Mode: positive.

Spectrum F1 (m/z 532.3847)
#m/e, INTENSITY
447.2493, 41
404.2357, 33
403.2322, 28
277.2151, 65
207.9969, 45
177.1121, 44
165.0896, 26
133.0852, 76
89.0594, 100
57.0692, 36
Tentative composition C28H54NO8+. Eluted at 195 s.
Candidates for C28H50O8 [M+NH4]+, with the chance of each: CC(C)(C)CC(C)(C)c1ccc(OCCOCCOCCOCCOCCOCCOCCO)cc1 (0.32); CCCCCCCCc1ccc(OCCOCCOCCOCCOCCOCCOCCO)cc1 (0.08); other (0.60)
Peaks: 403.2322 C20H35O8+; 277.2151 C18H29O2+; 57.0692 C4H9+

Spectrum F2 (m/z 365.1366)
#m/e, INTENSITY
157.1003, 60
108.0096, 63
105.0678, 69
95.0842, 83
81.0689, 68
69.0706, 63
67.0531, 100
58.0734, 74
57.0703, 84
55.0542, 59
Tentative composition C20H22NaO5+. Eluted at 221 s.

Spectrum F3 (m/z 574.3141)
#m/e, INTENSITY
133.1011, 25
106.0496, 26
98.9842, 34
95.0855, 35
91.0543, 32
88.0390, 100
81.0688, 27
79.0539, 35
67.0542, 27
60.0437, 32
A weak lead: LPS 22:4, C28H48NO9P, [M+H]+. A better scan would help confirm this. Eluted at 204 s.
Peaks: 133.1011 C10H13+; 106.0496 C3H8NO3+; 98.9842 H4O4P+; 95.0855 C7H11+; 91.0543 C7H7+; 88.0390 C3H6NO2+; 79.0539 C6H7+; 67.0542 C5H7+; 60.0437 C2H6NO+

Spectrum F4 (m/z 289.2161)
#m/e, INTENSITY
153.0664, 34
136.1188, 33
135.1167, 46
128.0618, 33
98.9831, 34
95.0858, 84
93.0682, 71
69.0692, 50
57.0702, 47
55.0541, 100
Composition C19H29O2+; not identified further. Eluted at 195 s.

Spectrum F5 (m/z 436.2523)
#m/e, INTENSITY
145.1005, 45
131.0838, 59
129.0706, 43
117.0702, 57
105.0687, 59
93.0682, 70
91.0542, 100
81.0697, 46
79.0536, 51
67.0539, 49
A weak lead: FA 22:6 amide of taurine, C24H37NO4S, [M+H]+. A better scan would help confirm this. Eluted at 203 s.
Peaks: 145.1005 C11H13+; 129.0706 C10H9+; 117.0702 C9H9+; 91.0542 C7H7+; 81.0697 C6H9+; 79.0536 C6H7+; 67.0539 C5H7+

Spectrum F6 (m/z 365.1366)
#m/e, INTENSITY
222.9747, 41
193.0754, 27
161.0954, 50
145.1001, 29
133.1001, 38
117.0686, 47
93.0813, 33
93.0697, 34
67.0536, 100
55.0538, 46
Tentative composition C20H22NaO5+. A better scan would help confirm this. Eluted at 229 s.

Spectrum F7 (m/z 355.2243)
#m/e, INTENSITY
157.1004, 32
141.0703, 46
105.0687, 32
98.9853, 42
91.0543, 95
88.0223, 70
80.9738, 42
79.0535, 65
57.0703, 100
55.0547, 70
Tentative composition C21H32NaO3+. Eluted at 194 s.
Peaks: 157.1004 C12H13+; 141.0703 C11H9+; 91.0543 C7H7+; 79.0535 C6H7+; 57.0703 C4H9+; 55.0547 C4H7+

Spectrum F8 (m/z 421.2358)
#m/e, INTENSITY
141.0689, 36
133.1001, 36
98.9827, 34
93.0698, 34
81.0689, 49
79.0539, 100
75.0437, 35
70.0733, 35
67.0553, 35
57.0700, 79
Small ions: 141.0689 C11H9+, 93.0698 C7H9+, 79.0539 C6H7+, 75.0437 C3H7O2+, 57.0700 C4H9+. Eluted at 214 s.

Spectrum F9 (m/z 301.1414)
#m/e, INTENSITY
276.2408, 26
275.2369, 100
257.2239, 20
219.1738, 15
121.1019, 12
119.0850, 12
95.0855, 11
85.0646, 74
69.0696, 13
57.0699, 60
Tentative composition C16H22NaO4+. Eluted at 254 s.
Peaks: 121.1019 C9H13+; 119.0850 C9H11+; 95.0855 C7H11+; 85.0646 C5H9O+; 69.0696 C5H9+; 57.0699 C4H9+

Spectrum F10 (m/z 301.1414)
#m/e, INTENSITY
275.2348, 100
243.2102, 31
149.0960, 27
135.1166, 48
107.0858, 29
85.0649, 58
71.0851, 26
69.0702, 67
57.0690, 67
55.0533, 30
Tentative composition C16H22NaO4+. Eluted at 251 s.
Peaks: 149.0960 C10H13O+; 135.1166 C10H15+; 107.0858 C8H11+; 85.0649 C5H9O+; 71.0851 C5H11+; 69.0702 C5H9+; 57.0690 C4H9+; 55.0533 C4H7+

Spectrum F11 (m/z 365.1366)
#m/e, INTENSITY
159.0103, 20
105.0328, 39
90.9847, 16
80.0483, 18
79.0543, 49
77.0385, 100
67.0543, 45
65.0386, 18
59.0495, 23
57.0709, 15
Tentative composition C20H22NaO5+. A better scan would help confirm this. Eluted at 219 s.
Peaks: 105.0328 C7H5O+; 79.0543 C6H7+; 77.0385 C6H5+; 67.0543 C5H7+; 65.0386 C5H5+; 59.0495 C3H7O+

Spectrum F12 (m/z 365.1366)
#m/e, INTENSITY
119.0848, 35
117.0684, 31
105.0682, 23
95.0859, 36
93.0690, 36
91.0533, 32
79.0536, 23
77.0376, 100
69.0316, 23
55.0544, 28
Tentative composition C20H22NaO5+. A better scan would help confirm this. Eluted at 215 s.
Peaks: 119.0848 C9H11+; 95.0859 C7H11+; 93.0690 C7H9+; 91.0533 C7H7+; 79.0536 C6H7+; 77.0376 C6H5+; 69.0316 C2H6NaO+; 55.0544 C4H7+

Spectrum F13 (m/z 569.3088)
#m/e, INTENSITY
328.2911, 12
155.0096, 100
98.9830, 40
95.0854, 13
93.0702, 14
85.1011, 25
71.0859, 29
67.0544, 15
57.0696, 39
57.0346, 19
Small ions: 95.0854 C7H11+, 93.0702 C7H9+, 85.1011 C6H13+, 71.0859 C5H11+, 67.0544 C5H7+, 57.0696 C4H9+. Eluted at 207 s.

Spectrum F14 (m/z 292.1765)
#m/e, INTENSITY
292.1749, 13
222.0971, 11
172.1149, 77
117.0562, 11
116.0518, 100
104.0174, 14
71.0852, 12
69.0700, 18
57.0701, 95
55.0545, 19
Small ions: 71.0852 C5H11+, 69.0700 C5H9+, 57.0701 C4H9+, 55.0545 C4H7+. Eluted at 243 s.

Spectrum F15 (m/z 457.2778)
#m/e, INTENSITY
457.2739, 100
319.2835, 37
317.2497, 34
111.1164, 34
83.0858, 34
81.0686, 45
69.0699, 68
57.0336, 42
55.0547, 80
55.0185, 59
[M+Na]+ of C22H42O8; best candidate, uncertain: Bis[2-(2-butoxyethoxy)ethyl] hexandioate, CCCCOCCOCCOC(=O)CCCCC(=O)OCCOCCOCCCC. A better scan would help confirm this. Eluted at 195 s.
Candidates for C22H42O8 [M+Na]+, with the chance of each: Bis[2-(2-butoxyethoxy)ethyl] hexandioate, CCCCOCCOCCOC(=O)CCCCC(=O)OCCOCCOCCCC (0.66); other (0.34)
Peaks: 457.2739 C22H42NaO8+ precursor; 319.2835 C18H39O4+; 111.1164 C8H15+; 83.0858 C6H11+; 69.0699 C5H9+; 57.0336 C3H5O+; 55.0547 C4H7+; 55.0185 C3H3O+

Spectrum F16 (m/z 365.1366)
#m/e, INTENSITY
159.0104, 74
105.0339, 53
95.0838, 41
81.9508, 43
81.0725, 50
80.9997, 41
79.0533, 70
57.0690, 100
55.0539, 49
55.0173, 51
Tentative composition C20H22NaO5+. A better scan would help confirm this. Eluted at 225 s.

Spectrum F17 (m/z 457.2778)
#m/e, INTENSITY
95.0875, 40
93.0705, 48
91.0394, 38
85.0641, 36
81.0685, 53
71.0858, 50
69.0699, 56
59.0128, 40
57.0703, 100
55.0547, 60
Small ions: 93.0705 C7H9+, 91.0394 C3H7O3+, 71.0858 C5H11+, 69.0699 C5H9+, 59.0128 C2H3O2+, 57.0703 C4H9+, 55.0547 C4H7+. Eluted at 195 s.

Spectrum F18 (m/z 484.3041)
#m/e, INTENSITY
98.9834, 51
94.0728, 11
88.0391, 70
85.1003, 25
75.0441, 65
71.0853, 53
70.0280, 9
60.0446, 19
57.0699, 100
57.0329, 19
Probably LPS O-16:0, C22H46NO8P, as [M+H]+. Eluted at 233 s.
Peaks: 98.9834 H4O4P+; 88.0391 C3H6NO2+; 85.1003 C6H13+; 75.0441 C3H7O2+; 71.0853 C5H11+; 70.0280 C3H4NO+; 60.0446 C2H6NO+; 57.0699 C4H9+; 57.0329 C3H5O+

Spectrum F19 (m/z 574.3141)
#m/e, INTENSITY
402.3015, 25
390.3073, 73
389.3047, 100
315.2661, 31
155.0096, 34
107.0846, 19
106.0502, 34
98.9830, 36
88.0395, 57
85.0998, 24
Tentative composition C28H49NO9P+. A better scan would help confirm this. Eluted at 205 s.

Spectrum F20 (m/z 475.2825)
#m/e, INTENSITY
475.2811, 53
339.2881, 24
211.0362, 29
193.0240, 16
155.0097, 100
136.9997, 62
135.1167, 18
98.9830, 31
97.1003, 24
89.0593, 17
Tentative composition C24H44O7P+. Eluted at 253 s.
Peaks: 475.2811 C24H44O7P+ precursor; 339.2881 C21H39O3+; 211.0362 C6H12O6P+; 155.0097 C3H8O5P+; 136.9997 C3H6O4P+; 135.1167 C10H15+; 97.1003 C7H13+

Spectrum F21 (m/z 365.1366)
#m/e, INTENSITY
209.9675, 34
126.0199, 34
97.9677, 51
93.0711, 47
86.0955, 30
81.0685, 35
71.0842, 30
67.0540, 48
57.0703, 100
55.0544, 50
Small ions: 86.0955 C5H12N+, 67.0540 C5H7+, 57.0703 C4H9+, 55.0544 C4H7+. Commonly read as 86.0955 (leucine or isoleucine immonium), though other structures fit. Eluted at 226 s.

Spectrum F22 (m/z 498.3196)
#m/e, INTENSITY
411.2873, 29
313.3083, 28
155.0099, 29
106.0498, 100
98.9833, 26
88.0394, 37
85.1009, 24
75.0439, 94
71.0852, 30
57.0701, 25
A weak lead: LPS O-17:0, C23H48NO8P, [M+H]+. Eluted at 218 s.
Peaks: 411.2873 C20H44O6P+; 313.3083 C20H41O2+; 155.0099 C3H8O5P+; 106.0498 C3H8NO3+; 98.9833 H4O4P+; 88.0394 C3H6NO2+; 85.1009 C6H13+; 75.0439 C3H7O2+; 71.0852 C5H11+; 57.0701 C4H9+

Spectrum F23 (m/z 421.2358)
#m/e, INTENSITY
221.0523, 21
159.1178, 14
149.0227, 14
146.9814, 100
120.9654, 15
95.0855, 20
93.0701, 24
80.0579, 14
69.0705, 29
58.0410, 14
Small ions: 95.0855 C7H11+, 93.0701 C7H9+, 69.0705 C5H9+. Eluted at 213 s.

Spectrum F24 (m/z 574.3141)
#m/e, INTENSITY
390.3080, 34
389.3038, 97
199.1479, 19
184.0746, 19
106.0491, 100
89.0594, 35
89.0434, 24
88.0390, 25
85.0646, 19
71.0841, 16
Probably LPS 22:4, C28H48NO9P, as [M+H]+. Eluted at 207 s.
Peaks: 389.3038 C25H41O3+; 199.1479 C15H19+; 184.0746 C12H10NO+; 106.0491 C3H8NO3+; 89.0594 C4H9O2+; 88.0390 C3H6NO2+; 85.0646 C5H9O+

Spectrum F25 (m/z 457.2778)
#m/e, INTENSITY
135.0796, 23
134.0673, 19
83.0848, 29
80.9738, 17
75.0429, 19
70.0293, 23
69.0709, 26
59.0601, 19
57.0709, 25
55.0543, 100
[M+Na]+ of C22H42O8, probably Bis[2-(2-butoxyethoxy)ethyl] hexandioate, CCCCOCCOCCOC(=O)CCCCC(=O)OCCOCCOCCCC. A better scan would help confirm this. Eluted at 193 s.
Candidates for C22H42O8 [M+Na]+, with the chance of each: Bis[2-(2-butoxyethoxy)ethyl] hexandioate, CCCCOCCOCCOC(=O)CCCCC(=O)OCCOCCOCCCC (0.73); other (0.27)
Peaks: 135.0796 C9H11O+; 83.0848 C6H11+; 55.0543 C4H7+

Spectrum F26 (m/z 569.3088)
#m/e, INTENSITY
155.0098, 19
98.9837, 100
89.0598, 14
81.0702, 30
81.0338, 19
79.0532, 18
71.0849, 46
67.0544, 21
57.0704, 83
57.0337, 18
Formula candidates: C26H50O11P+ 0.62; C31H46NaO8+ 0.10. Top candidate: [M+H]+ of C26H49O11P. Assuming C26H50O11P+: main product ions: 155.0098 C3H8O5P+, 98.9837 H4O4P+, 89.0598 C4H9O2+, 81.0702 C6H9+, 81.0338 C5H5O+, 79.0532 C6H7+, 71.0849 C5H11+, 67.0544 C5H7+, 57.0704 C4H9+, 57.0337 C3H5O+. Eluted at 204 s.

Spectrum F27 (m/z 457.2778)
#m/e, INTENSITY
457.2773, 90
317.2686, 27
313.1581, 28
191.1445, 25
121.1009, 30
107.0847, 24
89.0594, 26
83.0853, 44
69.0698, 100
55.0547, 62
[M+Na]+ of C22H42O8, probably Bis[2-(2-butoxyethoxy)ethyl] hexandioate, CCCCOCCOCCOC(=O)CCCCC(=O)OCCOCCOCCCC. A better scan would help confirm this. Eluted at 191 s.
Candidates for C22H42O8 [M+Na]+, with the chance of each: Bis[2-(2-butoxyethoxy)ethyl] hexandioate, CCCCOCCOCCOC(=O)CCCCC(=O)OCCOCCOCCCC (0.73); other (0.27)
Peaks: 457.2773 C22H42NaO8+ precursor; 317.2686 C18H37O4+; 121.1009 C9H13+; 107.0847 C8H11+; 89.0594 C4H9O2+; 83.0853 C6H11+; 69.0698 C5H9+; 55.0547 C4H7+

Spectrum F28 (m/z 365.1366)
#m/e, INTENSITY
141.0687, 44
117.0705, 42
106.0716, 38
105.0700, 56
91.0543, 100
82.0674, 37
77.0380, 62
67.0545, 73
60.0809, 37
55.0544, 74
Likely formula C20H22O5 ([M+Na]+, ion C20H22NaO5+). Eluted at 226 s.
Peaks: 117.0705 C9H9+; 105.0700 C8H9+; 91.0543 C7H7+; 77.0380 C6H5+; 67.0545 C5H7+; 55.0544 C4H7+

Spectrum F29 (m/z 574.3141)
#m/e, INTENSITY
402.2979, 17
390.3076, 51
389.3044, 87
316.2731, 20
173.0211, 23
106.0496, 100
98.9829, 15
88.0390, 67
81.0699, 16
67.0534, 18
Probably LPS 22:4, C28H48NO9P, as [M+H]+. Eluted at 204 s.
Peaks: 389.3044 C25H41O3+; 173.0211 C3H10O6P+; 106.0496 C3H8NO3+; 88.0390 C3H6NO2+; 81.0699 C6H9+; 67.0534 C5H7+

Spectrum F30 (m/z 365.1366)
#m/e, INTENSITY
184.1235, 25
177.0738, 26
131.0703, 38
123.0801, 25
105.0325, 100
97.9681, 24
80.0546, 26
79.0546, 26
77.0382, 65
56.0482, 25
Tentative composition C20H22NaO5+. A better scan would help confirm this. Eluted at 218 s.
Peaks: 184.1235 C14H16+•; 131.0703 C6H11O3+; 123.0801 C8H11O+; 105.0325 C7H5O+; 79.0546 C6H7+; 77.0382 C6H5+

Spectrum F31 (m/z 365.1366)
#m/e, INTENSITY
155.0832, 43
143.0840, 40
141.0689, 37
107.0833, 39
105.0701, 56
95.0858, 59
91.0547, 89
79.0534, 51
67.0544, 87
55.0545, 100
Tentative composition C20H22NaO5+. A better scan would help confirm this. Eluted at 222 s.
Peaks: 141.0689 C11H9+; 105.0701 C8H9+; 95.0858 C7H11+; 91.0547 C7H7+; 79.0534 C6H7+; 67.0544 C5H7+; 55.0545 C4H7+

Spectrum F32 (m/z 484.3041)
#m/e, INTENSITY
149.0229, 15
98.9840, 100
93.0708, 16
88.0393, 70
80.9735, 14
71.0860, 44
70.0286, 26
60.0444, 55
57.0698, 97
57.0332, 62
Probably LPS O-16:0, C22H46NO8P, as [M+H]+. Eluted at 250 s.
Peaks: 149.0229 C8H5O3+; 98.9840 H4O4P+; 93.0708 C7H9+; 88.0393 C3H6NO2+; 80.9735 H2O3P+; 71.0860 C5H11+; 70.0286 C3H4NO+; 60.0444 C2H6NO+; 57.0698 C4H9+; 57.0332 C3H5O+

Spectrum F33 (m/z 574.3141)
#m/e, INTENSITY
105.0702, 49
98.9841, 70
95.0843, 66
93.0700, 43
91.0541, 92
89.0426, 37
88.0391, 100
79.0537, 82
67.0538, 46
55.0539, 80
A weak lead: LPS 22:4, C28H48NO9P, [M+H]+. A better scan would help confirm this. Eluted at 207 s.
Peaks: 105.0702 C8H9+; 98.9841 H4O4P+; 93.0700 C7H9+; 91.0541 C7H7+; 88.0391 C3H6NO2+; 79.0537 C6H7+; 67.0538 C5H7+; 55.0539 C4H7+

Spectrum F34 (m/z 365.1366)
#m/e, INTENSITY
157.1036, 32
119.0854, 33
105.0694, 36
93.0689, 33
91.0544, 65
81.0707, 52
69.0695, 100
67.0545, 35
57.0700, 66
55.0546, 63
Tentative composition C20H22NaO5+. A better scan would help confirm this. Eluted at 214 s.
Peaks: 119.0854 C9H11+; 105.0694 C8H9+; 93.0689 C7H9+; 91.0544 C7H7+; 81.0707 C6H9+; 69.0695 C5H9+; 67.0545 C5H7+; 57.0700 C4H9+; 55.0546 C4H7+

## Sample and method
Source: Tunicata
Acquired on: 6545 Q-TOF LC/MS
Preparation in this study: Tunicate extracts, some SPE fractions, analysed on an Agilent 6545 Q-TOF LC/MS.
Material: tunicate
Method: Agilent 6545 Q-TOF LC/MS
Title: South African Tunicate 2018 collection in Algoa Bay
